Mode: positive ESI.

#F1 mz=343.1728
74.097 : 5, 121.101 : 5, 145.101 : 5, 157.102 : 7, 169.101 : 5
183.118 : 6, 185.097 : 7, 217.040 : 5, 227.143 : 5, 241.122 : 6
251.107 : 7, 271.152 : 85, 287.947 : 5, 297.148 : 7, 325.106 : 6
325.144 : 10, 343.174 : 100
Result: Ion formula probably C15H28NaO7+. This ion alone may not settle the call. Retention 5.0 min.
Assigned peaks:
  343.174 C15H28NaO7+ precursor
  271.152 C12H24NaO5+
  185.097 C13H13O+
  183.118 C14H15+
  169.101 C13H13+
  157.102 C12H13+
  145.101 C11H13+
  121.101 C9H13+

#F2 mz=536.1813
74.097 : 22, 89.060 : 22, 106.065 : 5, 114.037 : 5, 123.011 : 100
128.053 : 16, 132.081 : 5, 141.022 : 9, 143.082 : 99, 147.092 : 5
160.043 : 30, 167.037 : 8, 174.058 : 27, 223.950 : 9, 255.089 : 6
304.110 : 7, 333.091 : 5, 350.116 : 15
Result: [M+H]+ of C23H29N5O8S; a weak lead is CCN1CCN(C(=O)NC(C(=O)NC(C(=O)O)C2NC(C(=O)O)C(C)(C)S2)c2ccccc2)C(=O)C1=O or something close to it. Class: Carboxylic acids and derivatives. Retention 5.1 min.
Assigned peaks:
  333.091 C16H17N2O4S+
  223.950 C4H2NO8S+
  174.058 C7H12NO2S+
  167.037 C5H11O4S+
  160.043 C6H10NO2S+
  147.092 C9H11N2+
  143.082 C6H11N2O2+
  141.022 C3H9O4S+
  132.081 C9H10N+
  128.053 C6H10NS+
  123.011 C3H7O3S+
  114.037 C5H8NS+
  106.065 C7H8N+
  89.060 C4H9O2+
  74.097 C4H12N+
Ranked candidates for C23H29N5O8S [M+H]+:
  CCN1CCN(C(=O)NC(C(=O)NC(C(=O)O)C2NC(C(=O)O)C(C)(C)S2)c2ccccc2)C(=O)C1=O: 67%
  other: 33%

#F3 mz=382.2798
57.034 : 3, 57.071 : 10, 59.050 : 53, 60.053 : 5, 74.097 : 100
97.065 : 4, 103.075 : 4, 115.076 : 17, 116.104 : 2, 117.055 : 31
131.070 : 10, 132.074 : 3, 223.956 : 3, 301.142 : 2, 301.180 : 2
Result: Ion formula probably C18H40NO7+. Retention 5.3 min.
Assigned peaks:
  131.070 C6H11O3+
  117.055 C5H9O3+
  115.076 C6H11O2+
  103.075 C5H11O2+
  97.065 C6H9O+
  59.050 C3H7O+
  57.071 C4H9+

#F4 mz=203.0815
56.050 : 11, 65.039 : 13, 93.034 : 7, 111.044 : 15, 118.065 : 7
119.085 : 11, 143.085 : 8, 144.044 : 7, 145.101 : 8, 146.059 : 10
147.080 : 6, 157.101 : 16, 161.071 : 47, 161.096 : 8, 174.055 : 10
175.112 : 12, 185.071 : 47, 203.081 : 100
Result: C11H11N2O2+; most likely C11H10N2O2 as [M+H]+. No structure assigned. Retention 4.7 min.
Assigned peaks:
  203.081 C11H11N2O2+ precursor
  185.071 C11H9N2O+
  174.055 C10H8NO2+
  161.071 C9H9N2O+
  147.080 C10H11O+
  144.044 C9H6NO+
  119.085 C9H11+
  118.065 C8H8N+
  111.044 C6H7O2+
  93.034 C6H5O+
  65.039 C5H5+
  56.050 C3H6N+

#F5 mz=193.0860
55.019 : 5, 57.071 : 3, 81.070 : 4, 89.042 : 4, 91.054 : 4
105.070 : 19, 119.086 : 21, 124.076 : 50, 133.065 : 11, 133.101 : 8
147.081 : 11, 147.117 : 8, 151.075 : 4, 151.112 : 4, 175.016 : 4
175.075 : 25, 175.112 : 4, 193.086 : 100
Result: C11H13O3+; most likely C11H12O3 as [M+H]+. No structure assigned. Retention 4.8 min.
Assigned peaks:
  193.086 C11H13O3+ precursor
  175.075 C11H11O2+
  151.075 C9H11O2+
  147.081 C10H11O+
  133.065 C9H9O+
  119.086 C9H11+
  105.070 C8H9+
  91.054 C7H7+
  81.070 C6H9+
  57.071 C4H9+
  55.019 C3H3O+

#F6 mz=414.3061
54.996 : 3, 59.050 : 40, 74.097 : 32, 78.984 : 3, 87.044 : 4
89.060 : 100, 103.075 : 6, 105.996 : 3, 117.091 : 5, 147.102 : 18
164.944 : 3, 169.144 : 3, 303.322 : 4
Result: Ion formula probably C19H44NO8+. Retention 5.1 min.
Assigned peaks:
  147.102 C7H15O3+
  117.091 C6H13O2+
  103.075 C5H11O2+
  89.060 C4H9O2+
  59.050 C3H7O+

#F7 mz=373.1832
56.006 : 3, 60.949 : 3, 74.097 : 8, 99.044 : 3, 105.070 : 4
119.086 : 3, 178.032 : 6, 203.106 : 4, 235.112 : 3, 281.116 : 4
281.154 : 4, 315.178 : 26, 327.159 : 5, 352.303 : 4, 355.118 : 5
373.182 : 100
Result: Ion formula probably C16H30NaO8+. This ion alone may not settle the call. Retention 4.6 min.

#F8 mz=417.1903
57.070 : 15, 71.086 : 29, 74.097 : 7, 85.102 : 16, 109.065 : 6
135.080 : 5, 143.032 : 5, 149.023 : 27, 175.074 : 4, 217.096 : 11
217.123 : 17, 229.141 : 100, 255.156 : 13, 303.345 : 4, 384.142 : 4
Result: Fragments with one fitting formula: 109.065 C7H9O+, 85.102 C6H13+, 74.097 C4H12N+, 71.086 C5H11+. Retention 5.3 min.

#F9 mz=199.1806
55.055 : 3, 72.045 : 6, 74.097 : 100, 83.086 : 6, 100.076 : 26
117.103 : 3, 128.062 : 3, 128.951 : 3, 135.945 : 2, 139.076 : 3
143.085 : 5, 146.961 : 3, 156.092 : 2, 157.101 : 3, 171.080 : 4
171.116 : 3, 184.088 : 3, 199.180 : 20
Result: C11H23N2O+; most likely C11H22N2O as [M+H]+. No structure assigned. This scan alone may not settle the call. Retention 4.8 min.
Assigned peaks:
  199.180 C11H23N2O+ precursor
  100.076 C5H10NO+
  83.086 C6H11+
  74.097 C4H12N+
  72.045 C3H6NO+
Ranked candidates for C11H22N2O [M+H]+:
  3-cyclohexyl-1,1-diethylurea, CCN(CC)C(=O)NC1CCCCC1: 41%
  other: 59%

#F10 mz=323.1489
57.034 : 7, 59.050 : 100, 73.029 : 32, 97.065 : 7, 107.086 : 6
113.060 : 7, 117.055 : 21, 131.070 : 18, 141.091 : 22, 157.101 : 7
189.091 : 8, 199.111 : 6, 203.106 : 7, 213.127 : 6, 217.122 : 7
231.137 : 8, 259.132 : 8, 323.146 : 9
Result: C17H23O6+; most likely C17H22O6 as [M+H]+. No structure assigned. Retention 4.6 min.
Assigned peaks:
  323.146 C17H23O6+ precursor
  217.122 C14H17O2+
  213.127 C15H17O+
  199.111 C14H15O+
  189.091 C12H13O2+
  157.101 C12H13+
  141.091 C8H13O2+
  131.070 C6H11O3+
  117.055 C5H9O3+
  113.060 C6H9O2+
  107.086 C8H11+
  97.065 C6H9O+
  73.029 C3H5O2+
  59.050 C3H7O+
  57.034 C3H5O+

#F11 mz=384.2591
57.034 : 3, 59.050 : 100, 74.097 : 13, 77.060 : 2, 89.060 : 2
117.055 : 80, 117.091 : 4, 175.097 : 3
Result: C17H38NO8+; most likely C17H34O8 as [M+NH4]+. No structure assigned. Retention 5.2 min.
Assigned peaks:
  117.091 C6H13O2+
  117.055 C5H9O3+
  59.050 C3H7O+

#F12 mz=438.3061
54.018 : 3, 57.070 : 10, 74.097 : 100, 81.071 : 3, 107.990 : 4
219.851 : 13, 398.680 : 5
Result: Fragments with one fitting formula: 74.097 C4H12N+, 57.070 C4H9+. Candidate ion formulas, none certain: C21H44NO8+ 0.60. Retention 5.2 min.

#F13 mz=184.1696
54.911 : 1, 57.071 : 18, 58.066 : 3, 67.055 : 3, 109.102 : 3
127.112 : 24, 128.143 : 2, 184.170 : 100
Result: Tentatively N-cyclopropyloctanamide, CCCCCCCC(=O)NC1CC1 (C11H21NO, [M+H]+). Retention 4.6 min.
Assigned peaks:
  184.170 C11H22NO+ precursor
  128.143 C8H18N+
  127.112 C8H15O+
  109.102 C8H13+
  67.055 C5H7+
  58.066 C3H8N+
  57.071 C4H9+
Ranked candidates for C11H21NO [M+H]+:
  N-cyclopropyloctanamide, CCCCCCCC(=O)NC1CC1: 68%
  other: 32%

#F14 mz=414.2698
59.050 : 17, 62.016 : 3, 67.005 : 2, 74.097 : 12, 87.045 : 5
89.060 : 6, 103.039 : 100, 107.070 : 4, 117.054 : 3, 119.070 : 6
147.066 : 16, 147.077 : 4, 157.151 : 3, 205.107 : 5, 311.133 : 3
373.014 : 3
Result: Tentatively CC(C)(C)OC(=O)COCCOCCOCCOCCOCCOCCO (C18H36O9, [M+NH4]+). Class: Carboxylic acids and derivatives. Retention 4.7 min.
Assigned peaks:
  205.107 C9H17O5+
  147.066 C6H11O4+
  119.070 C5H11O3+
  107.070 C4H11O3+
  103.039 C4H7O3+
  89.060 C4H9O2+
  87.045 C4H7O2+
  59.050 C3H7O+
Ranked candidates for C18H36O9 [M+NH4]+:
  CC(C)(C)OC(=O)COCCOCCOCCOCCOCCOCCO: 51%
  CCCCOC(=O)COCCOCCOCCOCCOCCOCCO: 6%
  other: 43%

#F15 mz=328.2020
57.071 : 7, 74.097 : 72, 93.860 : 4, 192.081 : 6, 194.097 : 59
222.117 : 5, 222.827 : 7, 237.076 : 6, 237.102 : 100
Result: Fragments with one fitting formula: 74.097 C4H12N+. Candidate ion formulas, none certain: C19H26N3O2+ 0.47. Retention 4.6 min.

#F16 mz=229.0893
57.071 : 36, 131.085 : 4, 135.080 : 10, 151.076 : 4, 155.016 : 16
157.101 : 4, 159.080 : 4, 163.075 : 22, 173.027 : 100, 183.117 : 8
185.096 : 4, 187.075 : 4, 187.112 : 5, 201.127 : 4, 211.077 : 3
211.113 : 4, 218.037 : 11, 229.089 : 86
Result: Ion formula probably C11H17O3S+. Retention 5.0 min.
Assigned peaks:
  229.089 C11H17O3S+ precursor
  173.027 C7H9O3S+
  163.075 C10H11O2+
  155.016 C7H7O2S+
  135.080 C9H11O+
  57.071 C4H9+

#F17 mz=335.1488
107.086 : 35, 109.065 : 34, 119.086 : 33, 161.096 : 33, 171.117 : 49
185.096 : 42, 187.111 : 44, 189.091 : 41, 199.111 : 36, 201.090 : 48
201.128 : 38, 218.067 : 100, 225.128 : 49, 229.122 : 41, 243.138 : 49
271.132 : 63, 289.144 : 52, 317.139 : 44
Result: C18H23O6+; most likely C18H22O6 as [M+H]+. No structure assigned. Retention 4.5 min.
Assigned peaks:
  317.139 C18H21O5+
  289.144 C17H21O4+
  243.138 C16H19O2+
  229.122 C15H17O2+
  225.128 C16H17O+
  201.128 C14H17O+
  189.091 C12H13O2+
  187.111 C13H15O+
  185.096 C13H13O+
  171.117 C13H15+
  161.096 C11H13O+
  119.086 C9H11+
  109.065 C7H9O+
  107.086 C8H11+

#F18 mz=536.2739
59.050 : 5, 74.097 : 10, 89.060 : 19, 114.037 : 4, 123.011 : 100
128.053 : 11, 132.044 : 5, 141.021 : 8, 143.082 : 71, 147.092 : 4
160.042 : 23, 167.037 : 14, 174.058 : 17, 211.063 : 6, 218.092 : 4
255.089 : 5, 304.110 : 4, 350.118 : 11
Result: Fragments with one fitting formula: 143.082 C6H11N2O2+, 89.060 C4H9O2+. Commonly read as 89.060 (polyethylene glycol unit), though other structures fit. Retention 5.1 min.

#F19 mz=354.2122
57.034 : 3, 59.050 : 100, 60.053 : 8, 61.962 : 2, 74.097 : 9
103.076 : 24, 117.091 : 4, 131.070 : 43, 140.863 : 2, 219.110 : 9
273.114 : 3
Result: Ion formula probably C15H32NO8+. Retention 4.9 min.
Assigned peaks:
  131.070 C6H11O3+
  103.076 C5H11O2+
  59.050 C3H7O+

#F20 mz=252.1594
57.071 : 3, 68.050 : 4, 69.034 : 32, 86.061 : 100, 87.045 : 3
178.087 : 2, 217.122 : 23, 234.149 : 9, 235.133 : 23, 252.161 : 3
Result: C14H22NO3+; most likely C14H21NO3 as [M+H]+. No structure assigned. Retention 4.5 min.
Assigned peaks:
  252.161 C14H22NO3+ precursor
  235.133 C14H19O3+
  234.149 C14H20NO2+
  217.122 C14H17O2+
  86.061 C4H8NO+
  69.034 C4H5O+
  68.050 C4H6N+

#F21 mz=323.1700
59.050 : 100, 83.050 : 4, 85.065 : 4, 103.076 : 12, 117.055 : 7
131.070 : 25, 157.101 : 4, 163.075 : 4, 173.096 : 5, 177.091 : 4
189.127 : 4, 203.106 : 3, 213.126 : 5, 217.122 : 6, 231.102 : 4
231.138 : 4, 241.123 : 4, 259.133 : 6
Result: C14H27O8+; most likely C14H26O8 as [M+H]+. No structure assigned. Retention 4.5 min.
Assigned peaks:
  177.091 C11H13O2+
  173.096 C12H13O+
  163.075 C10H11O2+
  157.101 C12H13+
  131.070 C6H11O3+
  117.055 C5H9O3+
  103.076 C5H11O2+
  85.065 C5H9O+
  59.050 C3H7O+

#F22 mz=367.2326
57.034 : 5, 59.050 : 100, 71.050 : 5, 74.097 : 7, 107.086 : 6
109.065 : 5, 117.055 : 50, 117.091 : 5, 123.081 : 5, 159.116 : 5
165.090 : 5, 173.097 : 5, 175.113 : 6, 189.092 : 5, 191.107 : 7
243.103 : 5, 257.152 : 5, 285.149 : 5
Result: Ion formula probably C17H35O8+. Retention 5.2 min.
Assigned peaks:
  191.107 C12H15O2+
  189.092 C12H13O2+
  175.113 C12H15O+
  173.097 C12H13O+
  123.081 C8H11O+
  117.091 C6H13O2+
  117.055 C5H9O3+
  109.065 C7H9O+
  107.086 C8H11+
  71.050 C4H7O+
  59.050 C3H7O+
  57.034 C3H5O+

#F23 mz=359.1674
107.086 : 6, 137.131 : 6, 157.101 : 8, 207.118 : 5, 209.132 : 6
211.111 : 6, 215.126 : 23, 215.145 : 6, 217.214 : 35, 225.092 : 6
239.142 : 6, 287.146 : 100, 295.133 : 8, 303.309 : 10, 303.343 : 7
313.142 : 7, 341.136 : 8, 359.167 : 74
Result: C15H28NaO8+; most likely C15H28O8 as [M+Na]+. No structure assigned. This scan alone may not settle the call. Retention 5.3 min.
Assigned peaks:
  359.167 C15H28NaO8+ precursor
  287.146 C12H24NaO6+
  215.126 C9H20NaO4+
  157.101 C12H13+
  107.086 C8H11+
Ranked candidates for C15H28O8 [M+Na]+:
  C=COCCOCCOCCOCCOCCOCCC(=O)O: 11%
  other: 89%

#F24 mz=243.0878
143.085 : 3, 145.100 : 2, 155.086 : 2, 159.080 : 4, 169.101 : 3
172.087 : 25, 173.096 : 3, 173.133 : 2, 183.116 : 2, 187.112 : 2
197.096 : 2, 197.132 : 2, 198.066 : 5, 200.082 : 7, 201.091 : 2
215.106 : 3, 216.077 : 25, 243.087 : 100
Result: Tentatively lumichrome, Cc1cc2nc3[nH]c(=O)[nH]c(=O)c3nc2cc1C (C12H10N4O2, [M+H]+). Class: Pteridines and derivatives. Retention 4.6 min.
Assigned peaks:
  243.087 C12H11N4O2+ precursor
  216.077 C11H10N3O2+
  200.082 C11H10N3O+
  198.066 C11H8N3O+
  173.096 C10H11N3+•
  172.087 C10H10N3+
Ranked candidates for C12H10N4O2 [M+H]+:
  lumichrome, Cc1cc2nc3[nH]c(=O)[nH]c(=O)c3nc2cc1C: 66%
  8,9-dimethyl-1H-pyrimido[5,4-c]cinnoline-2,4-dione, Cc1cc2nnc3c(=O)[nH]c(=O)[nH]c3c2cc1C: 7%
  other: 27%

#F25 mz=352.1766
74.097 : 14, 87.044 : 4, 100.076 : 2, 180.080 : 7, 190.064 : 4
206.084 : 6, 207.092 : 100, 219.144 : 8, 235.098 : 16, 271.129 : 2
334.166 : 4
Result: C19H22N5O2+; most likely C19H21N5O2 as [M+H]+. No structure assigned. Retention 5.1 min.
Assigned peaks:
  334.166 C19H20N5O+
  235.098 C14H11N4+
  207.092 C14H11N2+
  180.080 C13H10N+
  74.097 C4H12N+
Ranked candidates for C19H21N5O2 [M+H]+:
  CC(C)C(NCc1ccc(-c2ccccc2-c2nn[nH]n2)cc1)C(=O)O: 41%
  other: 59%

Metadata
Source given for the study: environmental samples
Instrument: Q Exactive HF
Preparation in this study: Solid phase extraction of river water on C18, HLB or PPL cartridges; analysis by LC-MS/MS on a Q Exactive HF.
Sample: material: river water dissolved organic matter; extract: HLB solid phase extraction
Title: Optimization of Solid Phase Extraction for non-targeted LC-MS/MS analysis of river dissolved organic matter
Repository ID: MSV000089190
